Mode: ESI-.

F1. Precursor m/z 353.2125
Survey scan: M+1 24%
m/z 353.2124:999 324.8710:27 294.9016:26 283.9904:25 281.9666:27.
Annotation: Tentative composition C23H29O3-. A better scan would help confirm this. RT 1288 s. CE 21.5.

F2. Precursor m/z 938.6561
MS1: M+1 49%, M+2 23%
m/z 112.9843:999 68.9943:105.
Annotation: Tentative composition C50H93NNaO13-. This ion alone may not settle the call. RT 1288 s. CE 21.5.

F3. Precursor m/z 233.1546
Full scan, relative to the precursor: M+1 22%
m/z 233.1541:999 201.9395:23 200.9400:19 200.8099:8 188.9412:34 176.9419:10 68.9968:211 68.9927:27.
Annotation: Tentative composition C15H21O2-. This ion alone may not settle the call. RT 1289 s. CE 21.5.

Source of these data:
Species: Solanum lycopersicum
Acquired on: Thermo Q Exactive Plus Orbitrap
Strain: Moneymaker
Material: roots
Treatment: hypoxia (48 h waterlogging)
Method: C30 reversed phase, negative mode
Extract: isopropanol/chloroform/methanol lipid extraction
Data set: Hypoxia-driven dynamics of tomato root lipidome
